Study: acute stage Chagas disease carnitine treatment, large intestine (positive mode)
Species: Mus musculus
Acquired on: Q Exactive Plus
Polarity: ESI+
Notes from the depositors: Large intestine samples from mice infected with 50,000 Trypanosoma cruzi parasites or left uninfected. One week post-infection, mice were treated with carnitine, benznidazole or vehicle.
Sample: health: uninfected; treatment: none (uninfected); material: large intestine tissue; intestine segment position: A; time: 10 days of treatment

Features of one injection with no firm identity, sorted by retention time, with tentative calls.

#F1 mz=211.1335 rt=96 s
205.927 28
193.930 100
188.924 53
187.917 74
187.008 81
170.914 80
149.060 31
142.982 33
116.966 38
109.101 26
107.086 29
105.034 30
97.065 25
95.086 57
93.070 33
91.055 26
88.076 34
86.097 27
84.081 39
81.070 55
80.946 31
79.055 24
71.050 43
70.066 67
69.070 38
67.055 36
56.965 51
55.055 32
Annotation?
Small ions: 109.101 C8H13+, 107.086 C8H11+, 97.065 C6H9O+, 95.086 C7H11+, 93.070 C7H9+, 91.055 C7H7+, 88.076 C4H10NO+, 86.097 C5H12N+, 81.070 C6H9+, 79.055 C6H7+, 71.050 C4H7O+, 69.070 C5H9+, 67.055 C5H7+, 55.055 C4H7+.

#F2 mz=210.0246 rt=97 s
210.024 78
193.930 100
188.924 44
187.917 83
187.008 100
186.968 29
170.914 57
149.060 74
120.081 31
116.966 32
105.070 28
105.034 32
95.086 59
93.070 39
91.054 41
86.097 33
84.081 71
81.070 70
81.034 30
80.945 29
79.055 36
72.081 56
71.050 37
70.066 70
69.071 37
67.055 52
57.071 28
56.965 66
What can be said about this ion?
Unassigned.

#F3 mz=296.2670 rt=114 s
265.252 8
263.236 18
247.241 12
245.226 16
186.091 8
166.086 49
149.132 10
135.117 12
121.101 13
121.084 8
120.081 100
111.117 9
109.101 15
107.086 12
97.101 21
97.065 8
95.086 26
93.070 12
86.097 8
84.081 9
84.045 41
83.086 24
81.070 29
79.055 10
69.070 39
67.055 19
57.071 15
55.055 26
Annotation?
Small ions: 95.086 C7H11+, 93.070 C7H9+, 86.097 C5H12N+, 84.081 C5H10N+, 84.045 C4H6NO+, 83.086 C6H11+, 81.070 C6H9+, 79.055 C6H7+, 69.070 C5H9+, 67.055 C5H7+, 57.071 C4H9+, 55.055 C4H7+.

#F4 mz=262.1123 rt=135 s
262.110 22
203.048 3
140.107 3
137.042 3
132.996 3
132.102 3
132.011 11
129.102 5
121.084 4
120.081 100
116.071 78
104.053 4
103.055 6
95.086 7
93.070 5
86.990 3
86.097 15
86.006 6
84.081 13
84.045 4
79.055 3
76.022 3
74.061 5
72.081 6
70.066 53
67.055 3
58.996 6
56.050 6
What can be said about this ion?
Small ions: 120.081 C8H10N+, 116.071 C5H10NO2+, 103.055 C8H7+, 95.086 C7H11+, 86.097 C5H12N+, 84.081 C5H10N+, 72.081 C4H10N+, 70.066 C4H8N+, 56.050 C3H6N+.

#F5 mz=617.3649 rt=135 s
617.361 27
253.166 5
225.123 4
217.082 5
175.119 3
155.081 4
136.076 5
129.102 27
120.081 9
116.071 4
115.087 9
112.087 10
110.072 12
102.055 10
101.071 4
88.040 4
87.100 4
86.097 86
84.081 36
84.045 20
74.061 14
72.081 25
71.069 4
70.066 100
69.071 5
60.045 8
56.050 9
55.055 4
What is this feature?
Ion formula probably C26H49N8O9+. A better scan would help confirm this.
Peak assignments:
56.050 C3H6N+
60.045 C2H6NO+
69.071 C5H9+
70.066 C4H8N+
72.081 C4H10N+
74.061 C3H8NO+
84.045 C4H6NO+
84.081 C5H10N+
86.097 C5H12N+
88.040 C3H6NO2+
102.055 C4H8NO2+
110.072 C5H8N3+
112.087 C5H10N3+
115.087 C5H11N2O+
120.081 C8H10N+
129.102 C6H13N2O+
136.076 C8H10NO+
217.082 C8H13N2O5+
617.361 C26H49N8O9+ precursor

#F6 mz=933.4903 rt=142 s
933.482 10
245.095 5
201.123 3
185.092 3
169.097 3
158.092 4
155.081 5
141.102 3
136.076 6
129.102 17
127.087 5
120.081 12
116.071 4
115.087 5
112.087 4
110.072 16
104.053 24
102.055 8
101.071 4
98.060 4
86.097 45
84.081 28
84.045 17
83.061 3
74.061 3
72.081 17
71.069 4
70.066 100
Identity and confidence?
Small ions: 120.081 C8H10N+, 110.072 C5H8N3+, 102.055 C4H8NO2+, 86.097 C5H12N+, 84.081 C5H10N+, 84.045 C4H6NO+, 72.081 C4H10N+, 70.066 C4H8N+.

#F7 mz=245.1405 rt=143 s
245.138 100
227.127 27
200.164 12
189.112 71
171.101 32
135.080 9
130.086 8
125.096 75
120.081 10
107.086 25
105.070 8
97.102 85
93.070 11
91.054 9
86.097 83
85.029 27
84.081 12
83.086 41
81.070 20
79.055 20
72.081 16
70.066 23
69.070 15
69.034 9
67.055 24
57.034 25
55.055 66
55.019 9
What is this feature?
Small ions: 120.081 C8H10N+, 107.086 C8H11+, 97.102 C7H13+, 93.070 C7H9+, 86.097 C5H12N+, 85.029 C4H5O2+, 84.081 C5H10N+, 83.086 C6H11+, 81.070 C6H9+, 79.055 C6H7+, 72.081 C4H10N+, 70.066 C4H8N+, 69.070 C5H9+, 69.034 C4H5O+, 67.055 C5H7+, 57.034 C3H5O+, 55.055 C4H7+, 55.019 C3H3O+.

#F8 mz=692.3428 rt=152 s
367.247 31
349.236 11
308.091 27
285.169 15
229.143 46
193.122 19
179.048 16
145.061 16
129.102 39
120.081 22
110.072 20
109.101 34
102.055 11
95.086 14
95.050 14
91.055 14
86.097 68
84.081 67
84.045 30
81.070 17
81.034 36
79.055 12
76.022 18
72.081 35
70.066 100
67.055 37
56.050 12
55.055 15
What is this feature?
Small ions: 145.061 C5H9N2O3+, 120.081 C8H10N+, 110.072 C5H8N3+, 109.101 C8H13+, 102.055 C4H8NO2+, 95.086 C7H11+, 95.050 C6H7O+, 91.055 C7H7+, 86.097 C5H12N+, 84.081 C5H10N+, 84.045 C4H6NO+, 81.070 C6H9+, 81.034 C5H5O+, 79.055 C6H7+, 72.081 C4H10N+, 70.066 C4H8N+, 67.055 C5H7+, 56.050 C3H6N+, 55.055 C4H7+.

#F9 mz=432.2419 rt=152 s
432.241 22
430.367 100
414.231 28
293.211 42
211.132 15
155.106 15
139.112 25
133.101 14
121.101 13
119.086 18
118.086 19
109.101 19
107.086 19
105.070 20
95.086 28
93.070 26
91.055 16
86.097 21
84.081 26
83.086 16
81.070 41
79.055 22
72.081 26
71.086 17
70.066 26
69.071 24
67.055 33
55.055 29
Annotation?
Mass differences fit H2O to 414.231. Small ions: 133.101 C10H13+, 121.101 C9H13+, 119.086 C9H11+, 118.086 C5H12NO2+, 109.101 C8H13+, 107.086 C8H11+, 105.070 C8H9+, 95.086 C7H11+, 93.070 C7H9+, 91.055 C7H7+, 86.097 C5H12N+, 84.081 C5H10N+, 83.086 C6H11+, 81.070 C6H9+, 79.055 C6H7+, 72.081 C4H10N+, 71.086 C5H11+, 70.066 C4H8N+, 69.071 C5H9+, 67.055 C5H7+, 55.055 C4H7+.

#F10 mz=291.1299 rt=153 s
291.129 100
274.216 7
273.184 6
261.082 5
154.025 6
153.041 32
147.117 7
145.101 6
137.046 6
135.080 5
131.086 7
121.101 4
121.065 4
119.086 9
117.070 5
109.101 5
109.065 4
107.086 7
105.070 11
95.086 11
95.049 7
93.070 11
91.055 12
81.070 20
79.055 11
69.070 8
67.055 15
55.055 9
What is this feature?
Small ions: 131.086 C10H11+, 121.101 C9H13+, 121.065 C8H9O+, 119.086 C9H11+, 117.070 C9H9+, 109.101 C8H13+, 109.065 C7H9O+, 107.086 C8H11+, 105.070 C8H9+, 95.086 C7H11+, 95.049 C6H7O+, 91.055 C7H7+, 81.070 C6H9+, 79.055 C6H7+, 69.070 C5H9+, 67.055 C5H7+, 55.055 C4H7+.

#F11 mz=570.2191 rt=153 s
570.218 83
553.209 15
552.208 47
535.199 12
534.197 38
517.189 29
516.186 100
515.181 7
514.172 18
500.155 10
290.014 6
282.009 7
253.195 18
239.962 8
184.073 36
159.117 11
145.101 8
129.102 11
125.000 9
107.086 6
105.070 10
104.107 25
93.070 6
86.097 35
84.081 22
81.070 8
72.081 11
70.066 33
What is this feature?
Mass differences fit H2O to 552.208. Small ions: 159.117 C12H15+, 145.101 C11H13+, 107.086 C8H11+, 105.070 C8H9+, 104.107 C5H14NO+, 93.070 C7H9+, 86.097 C5H12N+, 84.081 C5H10N+, 81.070 C6H9+, 72.081 C4H10N+, 70.066 C4H8N+.

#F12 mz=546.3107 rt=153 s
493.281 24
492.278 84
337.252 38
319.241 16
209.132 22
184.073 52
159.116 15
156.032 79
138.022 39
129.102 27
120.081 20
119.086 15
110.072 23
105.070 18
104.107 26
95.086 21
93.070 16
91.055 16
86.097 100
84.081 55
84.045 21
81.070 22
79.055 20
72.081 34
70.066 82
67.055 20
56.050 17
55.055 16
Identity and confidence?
Small ions: 120.081 C8H10N+, 119.086 C9H11+, 110.072 C5H8N3+, 105.070 C8H9+, 104.107 C5H14NO+, 95.086 C7H11+, 93.070 C7H9+, 91.055 C7H7+, 86.097 C5H12N+, 84.081 C5H10N+, 84.045 C4H6NO+, 81.070 C6H9+, 79.055 C6H7+, 72.081 C4H10N+, 70.066 C4H8N+, 67.055 C5H7+, 56.050 C3H6N+, 55.055 C4H7+.

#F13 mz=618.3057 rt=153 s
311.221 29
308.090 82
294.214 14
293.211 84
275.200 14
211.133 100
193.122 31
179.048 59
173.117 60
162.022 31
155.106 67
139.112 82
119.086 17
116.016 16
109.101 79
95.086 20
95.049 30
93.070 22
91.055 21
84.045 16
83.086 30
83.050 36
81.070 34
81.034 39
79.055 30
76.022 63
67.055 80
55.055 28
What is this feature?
Ion formula probably C28H48N3O10S+. This spectrum alone may not be enough to confirm it.
Peak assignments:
55.055 C4H7+
67.055 C5H7+
76.022 C2H6NS+
79.055 C6H7+
81.034 C5H5O+
81.070 C6H9+
83.050 C5H7O+
83.086 C6H11+
84.045 C4H6NO+
91.055 C7H7+
93.070 C7H9+
95.049 C6H7O+
95.086 C7H11+
109.101 C8H13+
116.016 C4H6NOS+
119.086 C9H11+
139.112 C9H15O+
155.106 C9H15O2+
162.022 C5H8NO3S+
173.117 C9H17O3+
179.048 C5H11N2O3S+
193.122 C12H17O2+
211.133 C12H19O3+

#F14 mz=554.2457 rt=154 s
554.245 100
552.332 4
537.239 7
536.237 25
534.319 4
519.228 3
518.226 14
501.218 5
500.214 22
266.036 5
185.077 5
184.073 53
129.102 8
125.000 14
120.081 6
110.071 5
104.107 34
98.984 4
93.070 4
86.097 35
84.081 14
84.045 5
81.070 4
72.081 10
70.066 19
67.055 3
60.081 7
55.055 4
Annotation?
Mass differences fit H2O to 536.237, 2 H2O to 518.226, 3 H2O to 500.214. Small ions: 120.081 C8H10N+, 110.071 C5H8N3+, 104.107 C5H14NO+, 93.070 C7H9+, 86.097 C5H12N+, 84.081 C5H10N+, 84.045 C4H6NO+, 81.070 C6H9+, 72.081 C4H10N+, 70.066 C4H8N+, 67.055 C5H7+, 60.081 C3H10N+, 55.055 C4H7+. Ranked ion formulas (unconfirmed): C30H34F2N3O5+ 0.17; C27H37N3NaO8+ 0.09.

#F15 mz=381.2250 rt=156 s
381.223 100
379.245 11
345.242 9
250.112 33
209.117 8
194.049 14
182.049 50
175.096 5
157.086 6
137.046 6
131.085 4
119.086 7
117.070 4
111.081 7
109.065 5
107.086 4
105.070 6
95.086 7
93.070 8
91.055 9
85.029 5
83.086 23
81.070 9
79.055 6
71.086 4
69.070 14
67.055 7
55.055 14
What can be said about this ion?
Small ions: 131.085 C10H11+, 119.086 C9H11+, 117.070 C9H9+, 111.081 C7H11O+, 107.086 C8H11+, 105.070 C8H9+, 95.086 C7H11+, 93.070 C7H9+, 91.055 C7H7+, 85.029 C4H5O2+, 83.086 C6H11+, 81.070 C6H9+, 79.055 C6H7+, 71.086 C5H11+, 69.070 C5H9+, 67.055 C5H7+, 55.055 C4H7+.
